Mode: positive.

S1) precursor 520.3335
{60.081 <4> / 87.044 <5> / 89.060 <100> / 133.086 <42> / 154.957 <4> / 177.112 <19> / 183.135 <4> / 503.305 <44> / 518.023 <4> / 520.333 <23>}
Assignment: Tentatively undecaethylene glycol, OCCOCCOCCOCCOCCOCCOCCOCCOCCOCCOCCO (C22H46O12, [M+NH4]+). Class: Organooxygen compounds. Confidence 0.62. Eluted at 1458 s.
Assigned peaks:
  87.044 = C4H7O2+
  89.060 = C4H9O2+
  133.086 = C6H13O3+
  177.112 = C8H17O4+
  520.333 = C22H50NO12+ precursor
Chance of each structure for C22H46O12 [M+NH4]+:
  undecaethylene glycol, OCCOCCOCCOCCOCCOCCOCCOCCOCCOCCOCCO, p=62%
  something else, p=38%

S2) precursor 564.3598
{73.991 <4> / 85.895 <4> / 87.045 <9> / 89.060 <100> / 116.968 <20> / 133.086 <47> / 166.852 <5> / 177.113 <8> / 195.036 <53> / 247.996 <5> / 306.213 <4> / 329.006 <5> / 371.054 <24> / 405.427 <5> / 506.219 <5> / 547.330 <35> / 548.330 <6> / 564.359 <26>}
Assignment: Tentatively dodecaethylene glycol, OCCOCCOCCOCCOCCOCCOCCOCCOCCOCCOCCOCCO (C24H50O13, [M+NH4]+). Class: Organooxygen compounds. Confidence 0.62. Eluted at 1456 s.
Assigned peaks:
  87.045 = C4H7O2+
  89.060 = C4H9O2+
  133.086 = C6H13O3+
  177.113 = C8H17O4+
  548.330 = C23H50NO13+ (loss of CH4)
  564.359 = C24H54NO13+ precursor
Chance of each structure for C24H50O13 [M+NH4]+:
  dodecaethylene glycol, OCCOCCOCCOCCOCCOCCOCCOCCOCCOCCOCCOCCO, p=62%
  something else, p=38%

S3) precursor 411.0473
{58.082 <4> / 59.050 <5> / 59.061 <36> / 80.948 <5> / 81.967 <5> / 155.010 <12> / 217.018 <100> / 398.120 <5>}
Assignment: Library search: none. Formula: undetermined. Low-mass fragments fit 59.061 C2H7N2+, 59.050 C3H7O+. Eluted at 1461 s.

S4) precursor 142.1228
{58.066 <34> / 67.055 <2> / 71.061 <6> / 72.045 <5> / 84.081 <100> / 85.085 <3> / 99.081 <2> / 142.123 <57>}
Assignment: Likely formula C8H15NO ([M+H]+, ion C8H16NO+). Confidence 0.72. Eluted at 1460 s.
Assigned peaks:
  58.066 = C3H8N+ (loss of C5H8O)
  72.045 = C3H6NO+ (loss of C5H10)
  84.081 = C5H10N+ (loss of C3H6O)
  142.123 = C8H16NO+ precursor

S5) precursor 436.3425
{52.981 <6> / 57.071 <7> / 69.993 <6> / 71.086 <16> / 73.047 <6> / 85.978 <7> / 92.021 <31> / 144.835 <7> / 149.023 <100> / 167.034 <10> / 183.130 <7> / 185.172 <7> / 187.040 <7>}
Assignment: [M+NH4]+ of C26H42O4; probably Diisononyl phthalate, CC(C)CCCCCCOC(=O)c1ccccc1C(=O)OCCCCCCC(C)C or a near isomer. Class: Benzene and substituted derivatives. Confidence 0.73. Eluted at 1458 s.
Assigned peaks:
  57.071 = C4H9+
  71.086 = C5H11+
  149.023 = C8H5O3+
  167.034 = C8H7O4+
Chance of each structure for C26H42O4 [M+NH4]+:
  Diisononyl phthalate, CC(C)CCCCCCOC(=O)c1ccccc1C(=O)OCCCCCCC(C)C, p=24%
  Dinonyl phthalate, CCCCCCCCCOC(=O)c1ccccc1C(=O)OCCCCCCCCC, p=8%
  Bis(3,5,5-trimethylhexyl) phthalate, CC(CCOC(=O)c1ccccc1C(=O)OCCC(C)CC(C)(C)C)CC(C)(C)C, p=7%
  bis(2-ethylheptyl) benzene-1,2-dicarboxylate, CCCCCC(CC)COC(=O)c1ccccc1C(=O)OCC(CC)CCCCC, p=3%
  something else, p=58%

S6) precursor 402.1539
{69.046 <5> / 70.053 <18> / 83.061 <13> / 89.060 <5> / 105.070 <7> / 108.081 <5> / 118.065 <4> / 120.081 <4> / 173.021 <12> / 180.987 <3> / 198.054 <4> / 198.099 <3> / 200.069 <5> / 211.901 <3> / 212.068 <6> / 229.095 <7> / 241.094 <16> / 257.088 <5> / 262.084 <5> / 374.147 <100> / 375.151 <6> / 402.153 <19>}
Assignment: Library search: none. Formula: undetermined. Low-mass fragments fit 108.081 C7H10N+, 105.070 C8H9+, 83.061 C4H7N2+. Eluted at 1457 s.

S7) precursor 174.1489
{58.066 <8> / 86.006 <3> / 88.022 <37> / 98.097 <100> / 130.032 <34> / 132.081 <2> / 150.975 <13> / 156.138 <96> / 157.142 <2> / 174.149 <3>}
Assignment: Composition C9H20NO2+; not identified further. Confidence 1.00. Eluted at 1464 s.
Assigned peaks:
  58.066 = C3H8N+
  98.097 = C6H12N+ (loss of C3H8O2)
  156.138 = C9H18NO+ (loss of H2O)
  174.149 = C9H20NO2+ precursor
Chance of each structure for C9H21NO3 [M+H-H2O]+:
  Triisopropanolamine, CC(O)CN(CC(C)O)CC(C)O, p=30%
  something else, p=70%

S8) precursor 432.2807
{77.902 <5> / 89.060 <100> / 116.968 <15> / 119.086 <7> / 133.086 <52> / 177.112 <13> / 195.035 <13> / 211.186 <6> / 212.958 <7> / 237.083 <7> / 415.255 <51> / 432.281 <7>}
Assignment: Tentatively Nonaethylene glycol, OCCOCCOCCOCCOCCOCCOCCOCCOCCO (C18H38O10, [M+NH4]+). Confidence 0.56. Eluted at 1459 s.
Assigned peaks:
  89.060 = C4H9O2+
  119.086 = C9H11+
  133.086 = C6H13O3+
  177.112 = C8H17O4+
  415.255 = C18H39O10+ (loss of NH3)
  432.281 = C18H42NO10+ precursor
Chance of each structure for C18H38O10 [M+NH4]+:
  Nonaethylene glycol, OCCOCCOCCOCCOCCOCCOCCOCCOCCO, p=56%
  something else, p=44%

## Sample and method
Organism or sample type: Homo sapiens
MS platform: Q-Exactive MS
Study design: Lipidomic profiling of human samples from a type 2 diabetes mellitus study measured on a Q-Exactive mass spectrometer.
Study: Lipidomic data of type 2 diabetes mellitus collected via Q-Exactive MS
